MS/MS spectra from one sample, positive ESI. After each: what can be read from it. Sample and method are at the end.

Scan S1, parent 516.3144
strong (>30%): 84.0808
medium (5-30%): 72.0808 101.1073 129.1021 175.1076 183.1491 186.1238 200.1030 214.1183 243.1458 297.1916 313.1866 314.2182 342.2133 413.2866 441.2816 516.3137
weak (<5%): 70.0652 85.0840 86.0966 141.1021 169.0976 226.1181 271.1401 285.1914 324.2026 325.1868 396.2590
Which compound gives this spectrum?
Ion formula probably C22H42N7O7+. Observed at 128 s.

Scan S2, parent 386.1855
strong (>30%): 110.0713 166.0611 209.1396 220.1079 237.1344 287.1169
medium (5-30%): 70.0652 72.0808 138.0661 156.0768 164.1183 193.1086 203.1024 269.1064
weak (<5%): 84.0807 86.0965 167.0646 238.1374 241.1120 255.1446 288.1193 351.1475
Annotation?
C16H28N5O4S+; most likely C16H27N5O4S as [M+H]+. No structure assigned. Observed at 135 s.
Chance of each structure for C16H27N5O4S [M+H]+: CSCCC(NC(=O)C(Cc1cnc[nH]1)NC(=O)C(N)C(C)C)C(=O)O, p=21%; CSCCC(NC(=O)C(NC(=O)C(N)Cc1cnc[nH]1)C(C)C)C(=O)O, p=9%; CSCCC(N)C(=O)NC(Cc1cnc[nH]1)C(=O)NC(C(=O)O)C(C)C, p=7%; CSCCC(NC(=O)C(N)Cc1cnc[nH]1)C(=O)NC(C(=O)O)C(C)C, p=6%; CCCC(N)C(=O)NC(Cc1cnc[nH]1)C(=O)NC(CCSC)C(=O)O (in silico), p=3%; something else, p=54%

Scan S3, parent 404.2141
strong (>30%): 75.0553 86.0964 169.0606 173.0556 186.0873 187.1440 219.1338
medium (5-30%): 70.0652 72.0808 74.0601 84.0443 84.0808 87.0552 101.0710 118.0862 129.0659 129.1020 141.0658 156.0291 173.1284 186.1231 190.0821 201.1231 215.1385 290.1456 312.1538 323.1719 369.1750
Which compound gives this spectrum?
Ion formula probably C16H30N5O7+. Observed at 119 s.

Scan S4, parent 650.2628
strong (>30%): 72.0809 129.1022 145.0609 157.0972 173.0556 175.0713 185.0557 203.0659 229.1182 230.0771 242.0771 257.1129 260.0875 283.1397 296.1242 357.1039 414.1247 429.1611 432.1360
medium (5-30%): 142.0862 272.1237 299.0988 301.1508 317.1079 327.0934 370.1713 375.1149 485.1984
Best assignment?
Small ions: 173.0556 C6H9N2O4+, 157.0972 C7H13N2O2+, 145.0609 C5H9N2O3+, 142.0862 C7H12NO2+, 129.1022 C6H13N2O+, 72.0809 C4H10N+. Observed at 119 s.

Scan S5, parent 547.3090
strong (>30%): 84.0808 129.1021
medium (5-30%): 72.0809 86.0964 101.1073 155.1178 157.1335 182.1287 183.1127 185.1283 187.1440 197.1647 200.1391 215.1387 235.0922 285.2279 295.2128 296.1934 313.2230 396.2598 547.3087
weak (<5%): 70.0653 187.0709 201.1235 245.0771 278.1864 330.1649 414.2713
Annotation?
Tentative formulas, best first: C23H43N6O9+ (score 0.43, explains 100%). Small ions: 157.1335 C8H17N2O+, 155.1178 C8H15N2O+, 129.1021 C6H13N2O+, 101.1073 C5H13N2+, 86.0964 C5H12N+, 84.0808 C5H10N+, 72.0809 C4H10N+. Commonly read as 86.0964 (leucine or isoleucine immonium), 84.0808 (lysine or pipecolate immonium), though other structures fit. Observed at 121 s.

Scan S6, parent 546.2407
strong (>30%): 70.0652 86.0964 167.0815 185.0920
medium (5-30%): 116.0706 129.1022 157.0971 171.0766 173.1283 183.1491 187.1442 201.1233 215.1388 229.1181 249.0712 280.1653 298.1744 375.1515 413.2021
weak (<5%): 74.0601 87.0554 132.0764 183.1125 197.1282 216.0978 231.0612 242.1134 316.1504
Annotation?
Ion formula probably C22H36N5O11+. The call may need more than this one scan. Observed at 145 s.
Chance of each structure for C22H35N5O11 [M+H]+: CC(C)C(NC(=O)C(N)CC(=O)O)C(=O)N1CCCC1C(=O)NC(CO)C(=O)NC(CCC(=O)O)C(=O)O (in silico), p=14%; something else, p=86%

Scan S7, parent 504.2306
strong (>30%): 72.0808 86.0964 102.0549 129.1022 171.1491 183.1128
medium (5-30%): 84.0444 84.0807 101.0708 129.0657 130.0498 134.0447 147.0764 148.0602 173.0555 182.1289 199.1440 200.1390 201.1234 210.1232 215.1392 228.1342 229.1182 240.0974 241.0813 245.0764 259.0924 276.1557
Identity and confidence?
Ion formula probably C20H34N5O10+. This scan alone may not settle the call. Observed at 122 s.

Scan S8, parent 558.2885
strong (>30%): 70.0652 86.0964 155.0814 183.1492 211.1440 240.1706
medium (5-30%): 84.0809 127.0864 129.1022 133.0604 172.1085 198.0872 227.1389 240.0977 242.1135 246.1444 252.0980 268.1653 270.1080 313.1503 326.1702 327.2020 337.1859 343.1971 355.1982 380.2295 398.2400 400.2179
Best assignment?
Tentative formulas, best first: C23H40N7O9+ (score 0.09, explains 100%). Small ions: 155.0814 C7H11N2O2+, 129.1022 C6H13N2O+, 127.0864 C6H11N2O+, 86.0964 C5H12N+, 84.0809 C5H10N+, 70.0652 C4H8N+. Commonly read as 86.0964 (leucine or isoleucine immonium), 70.0652 (proline immonium), though other structures fit. Observed at 146 s.

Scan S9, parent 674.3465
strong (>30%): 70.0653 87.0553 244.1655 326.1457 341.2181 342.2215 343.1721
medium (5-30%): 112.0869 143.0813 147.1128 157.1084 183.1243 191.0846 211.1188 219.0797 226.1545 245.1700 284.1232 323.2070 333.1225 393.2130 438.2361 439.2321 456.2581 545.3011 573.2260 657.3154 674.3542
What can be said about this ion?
Small ions: 157.1084 C6H13N4O+, 147.1128 C6H15N2O2+, 143.0813 C6H11N2O2+, 112.0869 C5H10N3+, 87.0553 C3H7N2O+, 70.0653 C4H8N+. Commonly read as 70.0653 (proline immonium), though other structures fit. Observed at 134 s.

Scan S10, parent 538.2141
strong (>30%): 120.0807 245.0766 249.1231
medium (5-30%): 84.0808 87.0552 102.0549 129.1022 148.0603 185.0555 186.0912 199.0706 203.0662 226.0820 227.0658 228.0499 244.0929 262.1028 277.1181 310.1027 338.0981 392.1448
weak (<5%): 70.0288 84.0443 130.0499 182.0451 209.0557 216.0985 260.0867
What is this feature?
C23H32N5O10+; most likely C23H31N5O10 as [M+H]+. No structure assigned. Class: Polypeptides. Observed at 134 s.
Chance of each structure for C23H31N5O10 [M+H]+: NC(=O)CC(NC(=O)C(CCC(=O)O)NC(=O)C(N)Cc1ccccc1)C(=O)NC(CCC(=O)O)C(=O)O (in silico), p=22%; something else, p=78%

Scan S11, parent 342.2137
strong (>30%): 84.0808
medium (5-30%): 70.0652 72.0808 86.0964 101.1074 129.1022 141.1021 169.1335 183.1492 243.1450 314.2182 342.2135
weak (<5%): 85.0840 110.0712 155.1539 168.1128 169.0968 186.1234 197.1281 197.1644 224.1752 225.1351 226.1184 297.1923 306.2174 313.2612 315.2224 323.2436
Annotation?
Ion formula probably C15H28N5O4+. Observed at 128 s.

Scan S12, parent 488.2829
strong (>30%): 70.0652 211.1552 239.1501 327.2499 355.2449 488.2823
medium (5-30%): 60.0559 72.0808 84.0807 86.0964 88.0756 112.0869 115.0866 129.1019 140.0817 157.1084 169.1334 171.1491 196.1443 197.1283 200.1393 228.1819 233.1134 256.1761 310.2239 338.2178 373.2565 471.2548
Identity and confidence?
Ion formula probably C20H38N7O7+. Observed at 120 s.

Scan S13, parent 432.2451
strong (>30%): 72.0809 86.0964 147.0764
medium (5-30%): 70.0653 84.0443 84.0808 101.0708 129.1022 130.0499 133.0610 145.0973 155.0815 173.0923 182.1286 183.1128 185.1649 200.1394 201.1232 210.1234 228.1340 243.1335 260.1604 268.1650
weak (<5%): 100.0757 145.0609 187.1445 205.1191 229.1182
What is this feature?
Ion formula probably C18H34N5O7+. Observed at 135 s.

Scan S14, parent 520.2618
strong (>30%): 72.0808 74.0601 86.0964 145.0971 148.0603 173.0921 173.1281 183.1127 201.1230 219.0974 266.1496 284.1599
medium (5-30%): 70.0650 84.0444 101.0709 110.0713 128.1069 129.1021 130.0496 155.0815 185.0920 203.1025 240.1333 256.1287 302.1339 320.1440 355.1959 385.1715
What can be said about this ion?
Tentative formulas, best first: C21H38N5O10+ (score 0.12, explains 100%). Small ions: 173.1281 C8H17N2O2+, 173.0921 C7H13N2O3+, 148.0603 C5H10NO4+, 145.0971 C6H13N2O2+, 86.0964 C5H12N+, 84.0444 C4H6NO+, 74.0601 C3H8NO+, 72.0808 C4H10N+. Commonly read as 86.0964 (leucine or isoleucine immonium), 84.0444 (glutamate or glutamine fragment), though other structures fit. Observed at 126 s.

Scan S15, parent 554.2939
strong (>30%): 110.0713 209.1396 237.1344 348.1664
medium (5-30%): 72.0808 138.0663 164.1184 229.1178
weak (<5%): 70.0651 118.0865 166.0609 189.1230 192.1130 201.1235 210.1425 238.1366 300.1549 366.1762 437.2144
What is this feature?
C24H40N7O8+; most likely C24H39N7O8 as [M+H]+. No structure assigned. Observed at 138 s.

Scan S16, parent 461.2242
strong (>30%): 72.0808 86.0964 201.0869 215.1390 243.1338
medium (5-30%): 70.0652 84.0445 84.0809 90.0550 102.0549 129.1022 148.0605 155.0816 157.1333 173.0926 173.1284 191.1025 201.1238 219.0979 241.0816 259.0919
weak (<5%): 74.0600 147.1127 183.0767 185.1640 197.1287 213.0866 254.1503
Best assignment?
C19H33N4O9+; most likely C19H32N4O9 as [M+H]+. No structure assigned. Observed at 137 s.
Chance of each structure for C19H32N4O9 [M+H]+: CC(C)CC(N)C(=O)NC(CCC(=O)O)C(=O)NC(CCC(=O)O)C(=O)NC(C)C(=O)O (in silico), p=15%; something else, p=85%

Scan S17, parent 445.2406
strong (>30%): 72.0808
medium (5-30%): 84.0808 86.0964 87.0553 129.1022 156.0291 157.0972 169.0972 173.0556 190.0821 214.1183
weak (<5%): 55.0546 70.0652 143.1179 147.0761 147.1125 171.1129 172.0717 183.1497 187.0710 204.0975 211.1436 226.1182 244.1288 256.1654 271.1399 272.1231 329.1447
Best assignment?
C18H33N6O7+; most likely C18H32N6O7 as [M+H]+. No structure assigned. Observed at 137 s.

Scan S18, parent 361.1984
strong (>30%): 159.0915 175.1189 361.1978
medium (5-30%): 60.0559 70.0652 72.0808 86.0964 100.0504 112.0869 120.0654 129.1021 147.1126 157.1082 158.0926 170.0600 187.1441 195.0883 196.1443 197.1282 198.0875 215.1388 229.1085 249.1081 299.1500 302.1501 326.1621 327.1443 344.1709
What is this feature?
[M+H]+ of C17H24N6O3; a weak lead is tryptophylarginine, NC(N)=NCCCC(NC(=O)C(N)Cc1c[nH]c2ccccc12)C(=O)O or something close to it. Class: Carboxylic acids and derivatives. Observed at 127 s.
Chance of each structure for C17H24N6O3 [M+H]+: tryptophylarginine, NC(N)=NCCCC(NC(=O)C(N)Cc1c[nH]c2ccccc12)C(=O)O, p=53%; N=C(N)NCCCC(N)C(=O)NC(Cc1c[nH]c2ccccc12)C(=O)O, p=10%; something else, p=37%

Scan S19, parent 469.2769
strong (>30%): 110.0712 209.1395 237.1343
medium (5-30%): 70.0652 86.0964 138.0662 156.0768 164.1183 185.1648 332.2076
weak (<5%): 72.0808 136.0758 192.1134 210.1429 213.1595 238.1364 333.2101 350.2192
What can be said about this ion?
Ion formula probably C21H37N6O6+. This ion alone may not settle the call. Observed at 134 s.

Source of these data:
Organism listed for the study: Mammalia
Mass spectrometer: Q Exactive
Method: LC-MS/MS, Q Exactive, DDA
Extract: 50% methanol
Material: in vitro digested food
Title: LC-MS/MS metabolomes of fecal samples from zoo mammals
